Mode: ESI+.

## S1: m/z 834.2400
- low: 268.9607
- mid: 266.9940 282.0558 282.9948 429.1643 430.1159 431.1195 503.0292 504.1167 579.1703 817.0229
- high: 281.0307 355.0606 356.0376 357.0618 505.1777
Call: Likely siloxane background ion. This scan alone may not settle the call. Estimated probability 0.93. Elutes at 23.5 min.

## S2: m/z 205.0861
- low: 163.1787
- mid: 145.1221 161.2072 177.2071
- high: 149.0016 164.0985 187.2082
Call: Tentative composition C12H13O3+. This scan alone may not settle the call. Some main peaks are unassigned, so the spectrum may be mixed. Elutes at 23.6 min.

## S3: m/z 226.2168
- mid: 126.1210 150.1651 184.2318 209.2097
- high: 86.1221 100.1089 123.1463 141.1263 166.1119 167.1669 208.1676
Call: Tentative composition C14H28NO+. This scan alone may not settle the call. Some main peaks are unassigned, so the spectrum may be mixed. Elutes at 23.6 min.

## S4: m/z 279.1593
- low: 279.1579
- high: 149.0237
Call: Ion C16H23O4+, likely [M+H]+ of C16H22O4; structure open. Estimated probability 0.84. Elutes at 23.6 min.
Structure candidates for C16H22O4 [M+H]+, most likely first: Dibutyl phthalate, CCCCOC(=O)c1ccccc1C(=O)OCCCC: 0.30 | Octyl hydrogen phthalate, CCCCCCCCOC(=O)c1ccccc1C(=O)O: 0.07 | Diisobutyl phthalate, CC(C)COC(=O)c1ccccc1C(=O)OCC(C)C: 0.06 | other: 0.57

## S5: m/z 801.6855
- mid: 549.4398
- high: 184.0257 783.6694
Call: Tentative composition C46H94N2O6P+. This scan alone may not settle the call. Elutes at 23.8 min.

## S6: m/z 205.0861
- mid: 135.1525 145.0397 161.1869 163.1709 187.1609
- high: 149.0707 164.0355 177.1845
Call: Tentative composition C12H13O3+. This scan alone may not settle the call. Some main peaks are unassigned, so the spectrum may be mixed. Elutes at 23.9 min.

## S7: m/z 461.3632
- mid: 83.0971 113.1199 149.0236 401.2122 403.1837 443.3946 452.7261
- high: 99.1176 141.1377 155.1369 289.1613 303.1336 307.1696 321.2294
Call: Tentative composition C29H49O4+. This scan alone may not settle the call. Some main peaks are unassigned, so the spectrum may be mixed. Elutes at 23.9 min.

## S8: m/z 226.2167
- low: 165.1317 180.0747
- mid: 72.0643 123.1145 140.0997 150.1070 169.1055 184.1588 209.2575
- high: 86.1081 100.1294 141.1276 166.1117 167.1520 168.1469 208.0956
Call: Tentative composition C14H28NO+. This scan alone may not settle the call. Some main peaks are unassigned, so the spectrum may be mixed. Elutes at 24.0 min.

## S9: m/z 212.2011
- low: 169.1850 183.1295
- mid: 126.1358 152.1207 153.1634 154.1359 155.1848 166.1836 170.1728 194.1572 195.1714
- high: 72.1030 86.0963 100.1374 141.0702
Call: Tentative composition C13H26NO+. Elutes at 24.0 min.

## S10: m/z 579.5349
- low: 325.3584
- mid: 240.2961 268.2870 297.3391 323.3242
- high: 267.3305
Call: Composition C37H71O4+; not identified further. This scan alone may not settle the call. Elutes at 24.0 min.

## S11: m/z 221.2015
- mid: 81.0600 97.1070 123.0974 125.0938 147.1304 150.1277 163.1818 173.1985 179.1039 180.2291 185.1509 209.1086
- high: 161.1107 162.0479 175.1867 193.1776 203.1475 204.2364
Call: Losses from the precursor: CH4S to 173.1985. By mass alone: 150.1277 C10H16N+. No formula scored well. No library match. Elutes at 24.0 min.

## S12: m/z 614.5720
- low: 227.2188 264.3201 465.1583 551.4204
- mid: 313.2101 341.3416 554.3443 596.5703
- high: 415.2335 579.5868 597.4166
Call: Tentative composition C37H76NO5+. Elutes at 24.1 min.

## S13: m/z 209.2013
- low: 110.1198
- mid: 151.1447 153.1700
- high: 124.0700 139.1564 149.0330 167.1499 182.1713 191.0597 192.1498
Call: Composition C13H25N2+; not identified further. This scan alone may not settle the call. Some main peaks are unassigned, so the spectrum may be mixed. Elutes at 24.1 min.

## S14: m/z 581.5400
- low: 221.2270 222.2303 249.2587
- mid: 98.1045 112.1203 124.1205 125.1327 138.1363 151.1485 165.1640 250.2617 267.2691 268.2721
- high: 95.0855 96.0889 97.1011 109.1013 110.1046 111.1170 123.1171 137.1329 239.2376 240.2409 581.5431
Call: By mass alone: 151.1485 C11H19+, 137.1329 C10H17+, 125.1327 C9H17+, 123.1171 C9H15+, 111.1170 C8H15+, 109.1013 C8H13+, 97.1011 C7H13+, 95.0855 C7H11+. Formula candidates: C39H69N2O+ 0.14. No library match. Elutes at 24.1 min.

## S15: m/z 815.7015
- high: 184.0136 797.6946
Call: Likely the lipid SM 42:1;O2 (C47H95N2O6P, [M+H]+). Estimated probability 0.80. Elutes at 24.2 min.

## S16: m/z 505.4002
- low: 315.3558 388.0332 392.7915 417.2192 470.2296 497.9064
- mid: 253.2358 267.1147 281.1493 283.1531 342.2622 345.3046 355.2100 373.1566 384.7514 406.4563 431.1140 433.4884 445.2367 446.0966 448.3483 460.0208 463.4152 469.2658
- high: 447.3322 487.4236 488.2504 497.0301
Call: Tentative composition C30H53N2O4+. This scan alone may not settle the call. Elutes at 24.4 min.

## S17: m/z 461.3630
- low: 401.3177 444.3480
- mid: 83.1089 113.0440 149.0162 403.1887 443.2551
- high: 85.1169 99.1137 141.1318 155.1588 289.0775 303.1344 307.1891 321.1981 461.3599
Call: Composition C29H49O4+; not identified further. This scan alone may not settle the call. Some main peaks are unassigned, so the spectrum may be mixed. Elutes at 24.5 min.

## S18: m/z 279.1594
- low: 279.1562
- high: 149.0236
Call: Ion C16H23O4+, likely [M+H]+ of C16H22O4; structure open. Likely class: Benzene and substituted derivatives. Estimated probability 0.84. Elutes at 24.5 min.
Structure candidates for C16H22O4 [M+H]+, most likely first: Dibutyl phthalate, CCCCOC(=O)c1ccccc1C(=O)OCCCC: 0.30 | Octyl hydrogen phthalate, CCCCCCCCOC(=O)c1ccccc1C(=O)O: 0.07 | Diisobutyl phthalate, CC(C)COC(=O)c1ccccc1C(=O)OCC(C)C: 0.06 | other: 0.57

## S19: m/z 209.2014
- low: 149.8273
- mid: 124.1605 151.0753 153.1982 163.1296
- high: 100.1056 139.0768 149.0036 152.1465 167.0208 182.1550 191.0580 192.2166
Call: Composition C13H25N2+; not identified further. This scan alone may not settle the call. Some main peaks are unassigned, so the spectrum may be mixed. Elutes at 24.6 min.

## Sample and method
Instrument: LTQ Velos ETD
This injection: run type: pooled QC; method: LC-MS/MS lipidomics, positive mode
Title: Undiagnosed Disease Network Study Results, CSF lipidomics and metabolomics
